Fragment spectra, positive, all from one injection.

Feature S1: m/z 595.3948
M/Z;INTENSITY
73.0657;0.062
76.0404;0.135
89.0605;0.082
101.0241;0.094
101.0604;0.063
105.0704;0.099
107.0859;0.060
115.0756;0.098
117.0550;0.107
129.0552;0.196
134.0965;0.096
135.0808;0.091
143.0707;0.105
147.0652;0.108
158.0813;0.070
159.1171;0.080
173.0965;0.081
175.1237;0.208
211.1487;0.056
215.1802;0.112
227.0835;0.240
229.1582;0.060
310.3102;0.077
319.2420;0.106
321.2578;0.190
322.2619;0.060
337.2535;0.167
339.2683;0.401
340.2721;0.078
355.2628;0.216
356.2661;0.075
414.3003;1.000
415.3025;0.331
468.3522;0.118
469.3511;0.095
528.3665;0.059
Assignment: Best ion formula, uncertain: C32H55N2O8+. Retention 799 s.
Assigned peaks: m/z 73.0657 C4H9O+; m/z 76.0404 C2H6NO2+; m/z 101.0241 C4H5O3+; m/z 101.0604 C5H9O2+; m/z 105.0704 C8H9+; m/z 107.0859 C8H11+; m/z 115.0756 C6H11O2+; m/z 117.0550 C5H9O3+; m/z 129.0552 C6H9O3+; m/z 134.0965 C9H12N+; m/z 135.0808 C9H11O+; m/z 147.0652 C6H11O4+; m/z 158.0813 C7H12NO3+; m/z 159.1171 C12H15+; m/z 173.0965 C12H13O+; m/z 175.1237 C11H15N2+; m/z 211.1487 C16H19+; m/z 215.1802 C16H23+; m/z 227.0835 C13H11N2O2+; m/z 310.3102 C20H40NO+; m/z 319.2420 C24H31+; m/z 321.2578 C24H33+; m/z 339.2683 C24H35O+; m/z 355.2628 C24H35O2+; m/z 414.3003 C26H40NO3+; m/z 468.3522 C23H50NO8+; m/z 469.3511 C22H49N2O8+

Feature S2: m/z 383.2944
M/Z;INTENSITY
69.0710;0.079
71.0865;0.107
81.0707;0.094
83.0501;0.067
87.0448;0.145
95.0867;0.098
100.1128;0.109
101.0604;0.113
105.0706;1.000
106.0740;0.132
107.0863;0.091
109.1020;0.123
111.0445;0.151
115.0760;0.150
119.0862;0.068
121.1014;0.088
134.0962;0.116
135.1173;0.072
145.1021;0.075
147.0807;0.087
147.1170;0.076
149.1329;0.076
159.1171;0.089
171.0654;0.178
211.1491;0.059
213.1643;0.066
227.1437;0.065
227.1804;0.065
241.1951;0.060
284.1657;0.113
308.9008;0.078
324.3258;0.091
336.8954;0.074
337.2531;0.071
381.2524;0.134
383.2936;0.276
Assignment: Best ion formula, uncertain: C26H39O2+. Retention 788 s.
Assigned peaks: m/z 69.0710 C5H9+; m/z 71.0865 C5H11+; m/z 81.0707 C6H9+; m/z 83.0501 C5H7O+; m/z 87.0448 C4H7O2+; m/z 95.0867 C7H11+; m/z 101.0604 C5H9O2+; m/z 105.0706 C8H9+; m/z 107.0863 C8H11+; m/z 109.1020 C8H13+; m/z 111.0445 C6H7O2+; m/z 115.0760 C6H11O2+; m/z 119.0862 C9H11+; m/z 121.1014 C9H13+; m/z 135.1173 C10H15+; m/z 145.1021 C11H13+; m/z 147.0807 C10H11O+; m/z 147.1170 C11H15+; m/z 149.1329 C11H17+; m/z 159.1171 C12H15+; m/z 211.1491 C16H19+; m/z 213.1643 C16H21+; m/z 227.1437 C16H19O+; m/z 227.1804 C17H23+; m/z 241.1951 C18H25+; m/z 337.2531 C24H33O+ (loss of C2H6O); m/z 383.2936 C26H39O2+ (precursor)

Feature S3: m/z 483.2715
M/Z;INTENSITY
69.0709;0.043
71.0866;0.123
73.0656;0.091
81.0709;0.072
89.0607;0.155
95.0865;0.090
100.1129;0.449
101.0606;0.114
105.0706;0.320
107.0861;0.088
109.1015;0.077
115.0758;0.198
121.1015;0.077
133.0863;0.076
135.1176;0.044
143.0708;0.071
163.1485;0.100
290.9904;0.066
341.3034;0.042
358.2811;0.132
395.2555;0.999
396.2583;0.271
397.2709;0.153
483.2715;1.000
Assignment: Best ion formula, uncertain: C27H40NaO6+. Retention 804 s.
Assigned peaks: m/z 69.0709 C5H9+; m/z 71.0866 C5H11+; m/z 73.0656 C4H9O+; m/z 81.0709 C6H9+; m/z 95.0865 C7H11+; m/z 101.0606 C5H9O2+; m/z 105.0706 C8H9+; m/z 107.0861 C8H11+; m/z 109.1015 C8H13+; m/z 115.0758 C6H11O2+; m/z 121.1015 C9H13+; m/z 135.1176 C10H15+; m/z 163.1485 C12H19+; m/z 395.2555 C24H36NaO3+ (loss of C3H4O3); m/z 397.2709 C24H38NaO3+ (loss of C3H2O3); m/z 483.2715 C27H40NaO6+ (precursor)

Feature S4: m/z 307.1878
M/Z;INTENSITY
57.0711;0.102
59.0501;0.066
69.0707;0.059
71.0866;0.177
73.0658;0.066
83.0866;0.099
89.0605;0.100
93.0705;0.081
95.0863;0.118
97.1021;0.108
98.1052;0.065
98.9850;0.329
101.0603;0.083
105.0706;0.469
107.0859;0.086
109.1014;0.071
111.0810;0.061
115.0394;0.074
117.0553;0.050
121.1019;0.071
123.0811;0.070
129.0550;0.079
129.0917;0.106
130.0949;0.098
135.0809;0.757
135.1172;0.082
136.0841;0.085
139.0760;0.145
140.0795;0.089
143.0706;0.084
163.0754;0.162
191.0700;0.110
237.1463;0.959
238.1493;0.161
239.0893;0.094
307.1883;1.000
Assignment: Best ion formula, uncertain: C16H28NaO4+. Retention 800 s.
Assigned peaks: m/z 57.0711 C4H9+; m/z 59.0501 C3H7O+; m/z 69.0707 C5H9+; m/z 71.0866 C5H11+; m/z 73.0658 C4H9O+; m/z 83.0866 C6H11+; m/z 93.0705 C7H9+; m/z 95.0863 C7H11+; m/z 97.1021 C7H13+; m/z 101.0603 C5H9O2+; m/z 105.0706 C8H9+; m/z 107.0859 C8H11+; m/z 109.1014 C8H13+; m/z 111.0810 C7H11O+; m/z 115.0394 C5H7O3+; m/z 117.0553 C5H9O3+; m/z 121.1019 C9H13+; m/z 123.0811 C8H11O+; m/z 129.0550 C6H9O3+; m/z 129.0917 C7H13O2+; m/z 135.0809 C9H11O+; m/z 135.1172 C10H15+; m/z 139.0760 C8H11O2+; m/z 163.0754 C10H11O2+; m/z 237.1463 C12H22NaO3+ (loss of C4H6O); m/z 307.1883 C16H28NaO4+ (precursor)

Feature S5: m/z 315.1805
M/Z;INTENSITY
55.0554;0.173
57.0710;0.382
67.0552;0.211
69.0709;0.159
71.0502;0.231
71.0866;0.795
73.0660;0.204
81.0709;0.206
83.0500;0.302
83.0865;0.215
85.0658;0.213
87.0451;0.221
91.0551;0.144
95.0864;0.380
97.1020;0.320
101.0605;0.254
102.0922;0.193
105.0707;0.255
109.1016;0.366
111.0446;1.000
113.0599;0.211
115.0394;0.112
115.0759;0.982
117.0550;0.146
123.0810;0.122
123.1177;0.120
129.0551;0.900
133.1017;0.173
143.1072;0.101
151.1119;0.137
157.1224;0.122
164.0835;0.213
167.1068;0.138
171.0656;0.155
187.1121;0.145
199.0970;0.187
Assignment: C16H27O6+; most likely C16H26O6 as [M+H]+. No structure assigned. Retention 785 s.
Assigned peaks: m/z 55.0554 C4H7+; m/z 57.0710 C4H9+; m/z 67.0552 C5H7+; m/z 69.0709 C5H9+; m/z 71.0502 C4H7O+; m/z 71.0866 C5H11+; m/z 73.0660 C4H9O+; m/z 81.0709 C6H9+; m/z 83.0500 C5H7O+; m/z 83.0865 C6H11+; m/z 85.0658 C5H9O+; m/z 87.0451 C4H7O2+; m/z 91.0551 C7H7+; m/z 95.0864 C7H11+; m/z 97.1020 C7H13+; m/z 101.0605 C5H9O2+; m/z 105.0707 C8H9+; m/z 109.1016 C8H13+; m/z 111.0446 C6H7O2+; m/z 113.0599 C6H9O2+; m/z 115.0394 C5H7O3+; m/z 115.0759 C6H11O2+; m/z 117.0550 C5H9O3+; m/z 123.0810 C8H11O+; m/z 123.1177 C9H15+; m/z 129.0551 C6H9O3+; m/z 133.1017 C10H13+; m/z 143.1072 C8H15O2+; m/z 151.1119 C10H15O+; m/z 157.1224 C9H17O2+; m/z 164.0835 C10H12O2+•; m/z 167.1068 C10H15O2+; m/z 171.0656 C8H11O4+; m/z 187.1121 C13H15O+; m/z 199.0970 C10H15O4+

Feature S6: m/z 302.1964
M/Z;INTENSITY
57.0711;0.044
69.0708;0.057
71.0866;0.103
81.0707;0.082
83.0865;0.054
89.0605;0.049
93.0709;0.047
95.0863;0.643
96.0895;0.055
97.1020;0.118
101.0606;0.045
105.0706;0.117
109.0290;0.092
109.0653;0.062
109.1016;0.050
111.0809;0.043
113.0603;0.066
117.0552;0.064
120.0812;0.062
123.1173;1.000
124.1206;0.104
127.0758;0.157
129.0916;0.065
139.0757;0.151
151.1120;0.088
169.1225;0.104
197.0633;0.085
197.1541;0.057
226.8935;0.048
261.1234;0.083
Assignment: C15H28NO5+; most likely C15H24O5 as [M+NH4]+. No structure assigned. Retention 786 s.
Ranked candidates for C15H24O5 [M+NH4]+: Dihydroartemisinin, CC1CCC2C(C)C(O)OC3OC4(C)CCC1C32OO4 (12%); something else (88%)
Assigned peaks: m/z 57.0711 C4H9+; m/z 69.0708 C5H9+; m/z 71.0866 C5H11+; m/z 81.0707 C6H9+; m/z 83.0865 C6H11+; m/z 89.0605 C4H9O2+; m/z 93.0709 C7H9+; m/z 95.0863 C7H11+; m/z 97.1020 C7H13+; m/z 101.0606 C5H9O2+; m/z 105.0706 C8H9+; m/z 109.0290 C6H5O2+; m/z 109.0653 C7H9O+; m/z 109.1016 C8H13+; m/z 111.0809 C7H11O+; m/z 113.0603 C6H9O2+; m/z 117.0552 C5H9O3+; m/z 123.1173 C9H15+; m/z 127.0758 C7H11O2+; m/z 129.0916 C7H13O2+; m/z 139.0757 C8H11O2+; m/z 151.1120 C10H15O+; m/z 169.1225 C10H17O2+; m/z 197.1541 C12H21O2+

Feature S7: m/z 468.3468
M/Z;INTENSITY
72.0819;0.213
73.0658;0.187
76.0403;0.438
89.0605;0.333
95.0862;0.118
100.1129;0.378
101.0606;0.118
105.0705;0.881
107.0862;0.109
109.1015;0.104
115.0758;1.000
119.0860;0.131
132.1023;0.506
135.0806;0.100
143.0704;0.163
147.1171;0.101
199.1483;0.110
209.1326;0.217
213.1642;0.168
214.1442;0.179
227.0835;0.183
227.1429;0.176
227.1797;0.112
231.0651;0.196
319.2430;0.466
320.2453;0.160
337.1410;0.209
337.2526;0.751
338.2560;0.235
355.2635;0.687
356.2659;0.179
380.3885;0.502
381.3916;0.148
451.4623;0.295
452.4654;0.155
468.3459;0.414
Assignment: Best ion formula, uncertain: C30H46NO3+. This ion alone may not settle the call. Retention 805 s.
Assigned peaks: m/z 72.0819 C4H10N+; m/z 73.0658 C4H9O+; m/z 76.0403 C2H6NO2+; m/z 95.0862 C7H11+; m/z 100.1129 C6H14N+; m/z 101.0606 C5H9O2+; m/z 105.0705 C8H9+; m/z 107.0862 C8H11+; m/z 109.1015 C8H13+; m/z 115.0758 C6H11O2+; m/z 119.0860 C9H11+; m/z 132.1023 C6H14NO2+; m/z 135.0806 C9H11O+; m/z 147.1171 C11H15+; m/z 199.1483 C15H19+; m/z 209.1326 C16H17+; m/z 213.1642 C16H21+; m/z 214.1442 C11H20NO3+; m/z 227.1429 C16H19O+; m/z 227.1797 C17H23+; m/z 319.2430 C24H31+; m/z 337.2526 C24H33O+; m/z 355.2635 C24H35O2+; m/z 468.3459 C30H46NO3+ (precursor)

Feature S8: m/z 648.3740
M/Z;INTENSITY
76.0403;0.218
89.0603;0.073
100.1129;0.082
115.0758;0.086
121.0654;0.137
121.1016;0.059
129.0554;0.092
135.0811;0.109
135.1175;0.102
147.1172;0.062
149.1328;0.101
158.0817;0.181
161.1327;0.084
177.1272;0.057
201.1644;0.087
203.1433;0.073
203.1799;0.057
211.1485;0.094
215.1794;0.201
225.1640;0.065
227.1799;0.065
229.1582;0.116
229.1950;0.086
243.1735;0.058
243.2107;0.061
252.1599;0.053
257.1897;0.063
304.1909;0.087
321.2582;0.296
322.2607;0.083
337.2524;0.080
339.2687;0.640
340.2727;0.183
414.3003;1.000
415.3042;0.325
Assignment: Low-mass fragments fit 161.1327 C12H17+, 149.1328 C11H17+, 147.1172 C11H15+, 135.1175 C10H15+, 135.0811 C9H11O+, 129.0554 C6H9O3+, 121.1016 C9H13+, 121.0654 C8H9O+, 100.1129 C6H14N+, 89.0603 C4H9O2+, 76.0403 C2H6NO2+. No confident formula. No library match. Retention 793 s.

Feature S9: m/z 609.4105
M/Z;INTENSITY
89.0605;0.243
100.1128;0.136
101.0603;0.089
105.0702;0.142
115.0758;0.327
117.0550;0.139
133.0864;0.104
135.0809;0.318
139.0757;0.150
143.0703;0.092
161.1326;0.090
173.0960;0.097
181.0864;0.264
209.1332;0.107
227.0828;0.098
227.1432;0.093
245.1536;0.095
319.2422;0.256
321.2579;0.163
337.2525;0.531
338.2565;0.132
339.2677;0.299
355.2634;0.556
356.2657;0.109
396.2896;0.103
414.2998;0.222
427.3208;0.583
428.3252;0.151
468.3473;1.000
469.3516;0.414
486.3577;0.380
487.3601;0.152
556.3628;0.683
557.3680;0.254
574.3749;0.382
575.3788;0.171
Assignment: C33H57N2O8+; most likely C33H53NO8 as [M+NH4]+. No structure assigned. Retention 791 s.
Ranked candidates for C33H53NO8 [M+NH4]+: CC(CCC(=O)NCC(=O)O)C1CCC2C3CCC4CC(OC(=O)CCCCCC(=O)O)CCC4(C)C3CC(O)C12C (in silico) (5%); CC(CCC(=O)NCC(=O)O)C1CCC2C3C(O)CC4CC(OC(=O)CCCCCC(=O)O)CCC4(C)C3CCC12C (in silico) (5%); something else (90%)
Assigned peaks: m/z 100.1128 C6H14N+; m/z 101.0603 C5H9O2+; m/z 105.0702 C8H9+; m/z 115.0758 C6H11O2+; m/z 117.0550 C5H9O3+; m/z 135.0809 C9H11O+; m/z 139.0757 C8H11O2+; m/z 161.1326 C12H17+; m/z 173.0960 C12H13O+; m/z 181.0864 C10H13O3+; m/z 209.1332 C16H17+; m/z 227.0828 C13H11N2O2+; m/z 227.1432 C16H19O+; m/z 245.1536 C16H21O2+; m/z 319.2422 C24H31+; m/z 321.2579 C24H33+; m/z 339.2677 C24H35O+; m/z 355.2634 C24H35O2+; m/z 396.2896 C23H40O5+•; m/z 427.3208 C28H43O3+; m/z 468.3473 C30H46NO3+; m/z 486.3577 C30H48NO4+; m/z 556.3628 C33H50NO6+ (loss of 2 H2O + NH3); m/z 574.3749 C33H52NO7+ (loss of H2O + NH3)

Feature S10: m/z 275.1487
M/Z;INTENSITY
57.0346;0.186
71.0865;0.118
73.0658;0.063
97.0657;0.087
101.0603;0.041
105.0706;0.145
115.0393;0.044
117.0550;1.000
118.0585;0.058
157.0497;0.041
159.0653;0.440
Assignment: C13H23O6+; most likely C13H22O6 as [M+H]+. No structure assigned. Retention 792 s.
Assigned peaks: m/z 57.0346 C3H5O+; m/z 71.0865 C5H11+; m/z 73.0658 C4H9O+; m/z 97.0657 C6H9O+; m/z 101.0603 C5H9O2+; m/z 105.0706 C8H9+; m/z 115.0393 C5H7O3+; m/z 117.0550 C5H9O3+; m/z 157.0497 C7H9O4+; m/z 159.0653 C7H11O4+

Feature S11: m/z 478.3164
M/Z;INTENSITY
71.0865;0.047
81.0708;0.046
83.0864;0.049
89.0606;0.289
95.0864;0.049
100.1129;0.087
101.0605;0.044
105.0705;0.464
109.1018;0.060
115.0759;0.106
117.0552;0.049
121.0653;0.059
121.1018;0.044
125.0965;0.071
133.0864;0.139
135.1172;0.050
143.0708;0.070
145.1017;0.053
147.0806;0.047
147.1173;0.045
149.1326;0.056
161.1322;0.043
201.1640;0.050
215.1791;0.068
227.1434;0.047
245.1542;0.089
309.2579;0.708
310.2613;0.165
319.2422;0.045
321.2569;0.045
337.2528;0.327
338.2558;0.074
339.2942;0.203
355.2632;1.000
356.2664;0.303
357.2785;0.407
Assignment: Best ion formula, uncertain: C27H44NO6+. Retention 803 s.
Assigned peaks: m/z 71.0865 C5H11+; m/z 81.0708 C6H9+; m/z 83.0864 C6H11+; m/z 95.0864 C7H11+; m/z 101.0605 C5H9O2+; m/z 105.0705 C8H9+; m/z 109.1018 C8H13+; m/z 115.0759 C6H11O2+; m/z 117.0552 C5H9O3+; m/z 121.0653 C8H9O+; m/z 121.1018 C9H13+; m/z 125.0965 C8H13O+; m/z 135.1172 C10H15+; m/z 145.1017 C11H13+; m/z 147.0806 C10H11O+; m/z 147.1173 C11H15+; m/z 149.1326 C11H17+; m/z 161.1322 C12H17+; m/z 201.1640 C15H21+; m/z 215.1791 C16H23+; m/z 227.1434 C16H19O+; m/z 245.1542 C16H21O2+; m/z 309.2579 C23H33+; m/z 319.2422 C24H31+; m/z 337.2528 C24H33O+; m/z 339.2942 C24H37N+•; m/z 355.2632 C24H35O2+; m/z 357.2785 C24H37O2+

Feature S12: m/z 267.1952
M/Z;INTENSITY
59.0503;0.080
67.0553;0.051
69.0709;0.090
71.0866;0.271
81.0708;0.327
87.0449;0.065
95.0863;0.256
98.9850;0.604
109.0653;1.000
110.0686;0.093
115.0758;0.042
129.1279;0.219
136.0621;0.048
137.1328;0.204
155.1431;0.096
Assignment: C16H27O3+; most likely C16H26O3 as [M+H]+. No structure assigned. Retention 799 s.
Assigned peaks: m/z 59.0503 C3H7O+; m/z 67.0553 C5H7+; m/z 69.0709 C5H9+; m/z 71.0866 C5H11+; m/z 81.0708 C6H9+; m/z 87.0449 C4H7O2+; m/z 95.0863 C7H11+; m/z 109.0653 C7H9O+; m/z 115.0758 C6H11O2+; m/z 129.1279 C8H17O+; m/z 137.1328 C10H17+; m/z 155.1431 C10H19O+

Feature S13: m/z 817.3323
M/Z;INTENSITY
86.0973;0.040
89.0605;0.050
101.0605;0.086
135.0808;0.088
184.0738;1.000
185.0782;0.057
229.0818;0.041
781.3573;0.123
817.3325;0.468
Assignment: Losses from the precursor: HCl to 781.3573. Low-mass fragments fit 101.0605 C5H9O2+. No confident formula. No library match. Retention 793 s.

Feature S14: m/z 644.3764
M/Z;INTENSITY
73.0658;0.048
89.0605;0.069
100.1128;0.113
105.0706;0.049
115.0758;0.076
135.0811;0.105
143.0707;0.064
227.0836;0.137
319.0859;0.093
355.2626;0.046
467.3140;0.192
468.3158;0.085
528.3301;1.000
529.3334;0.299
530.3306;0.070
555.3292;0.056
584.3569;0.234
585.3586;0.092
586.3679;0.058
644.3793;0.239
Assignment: Losses from the precursor: C2H4O2 to 584.3569. Low-mass fragments fit 135.0811 C9H11O+, 100.1128 C6H14N+, 89.0605 C4H9O2+. Ranked ion formulas (unconfirmed): C34H55NNaO9+ (score 0.11, explains 92%). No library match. Retention 804 s.

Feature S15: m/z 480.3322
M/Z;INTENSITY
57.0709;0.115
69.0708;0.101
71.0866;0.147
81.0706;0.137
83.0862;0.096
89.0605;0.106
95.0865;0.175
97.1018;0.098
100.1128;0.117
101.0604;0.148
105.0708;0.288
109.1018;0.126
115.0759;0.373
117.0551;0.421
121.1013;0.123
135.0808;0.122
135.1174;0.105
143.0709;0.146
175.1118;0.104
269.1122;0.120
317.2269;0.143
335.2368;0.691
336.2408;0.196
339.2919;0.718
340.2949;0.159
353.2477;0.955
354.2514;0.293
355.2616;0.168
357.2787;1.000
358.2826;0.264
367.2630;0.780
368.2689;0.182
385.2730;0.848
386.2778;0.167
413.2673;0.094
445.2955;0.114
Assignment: C27H46NO6+; most likely C27H42O6 as [M+NH4]+. No structure assigned. Retention 792 s.
Assigned peaks: m/z 57.0709 C4H9+; m/z 69.0708 C5H9+; m/z 71.0866 C5H11+; m/z 81.0706 C6H9+; m/z 83.0862 C6H11+; m/z 95.0865 C7H11+; m/z 97.1018 C7H13+; m/z 101.0604 C5H9O2+; m/z 105.0708 C8H9+; m/z 109.1018 C8H13+; m/z 115.0759 C6H11O2+; m/z 117.0551 C5H9O3+; m/z 121.1013 C9H13+; m/z 135.0808 C9H11O+; m/z 135.1174 C10H15+; m/z 175.1118 C12H15O+; m/z 317.2269 C24H29+; m/z 335.2368 C24H31O+; m/z 339.2919 C21H39O3+; m/z 353.2477 C24H33O2+; m/z 357.2787 C24H37O2+; m/z 367.2630 C25H35O2+; m/z 385.2730 C25H37O3+ (loss of C2H9NO3); m/z 445.2955 C27H41O5+ (loss of H2O + NH3)

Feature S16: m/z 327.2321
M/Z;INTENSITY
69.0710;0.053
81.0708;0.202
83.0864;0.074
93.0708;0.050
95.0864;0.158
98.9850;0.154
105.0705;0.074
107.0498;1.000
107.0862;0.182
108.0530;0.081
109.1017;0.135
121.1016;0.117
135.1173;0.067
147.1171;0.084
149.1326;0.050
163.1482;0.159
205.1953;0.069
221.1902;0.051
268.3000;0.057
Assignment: C22H31O2+; most likely C22H30O2 as [M+H]+. No structure assigned. Retention 786 s.
Assigned peaks: m/z 69.0710 C5H9+; m/z 81.0708 C6H9+; m/z 83.0864 C6H11+; m/z 93.0708 C7H9+; m/z 95.0864 C7H11+; m/z 105.0705 C8H9+; m/z 107.0498 C7H7O+; m/z 107.0862 C8H11+; m/z 109.1017 C8H13+; m/z 121.1016 C9H13+; m/z 135.1173 C10H15+; m/z 147.1171 C11H15+; m/z 149.1326 C11H17+; m/z 163.1482 C12H19+; m/z 205.1953 C15H25+; m/z 221.1902 C15H25O+

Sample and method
Species: Fusarium fujikuroi
Instrument: Q Exactive
Material: culture extract
Treatment: unconditioned medium control
Medium: high-nitrogen ICI medium (60 mM NH4NO3)
Title: Fusarium
Tags: Co-Culture 10% ICI 100% ICI
MassIVE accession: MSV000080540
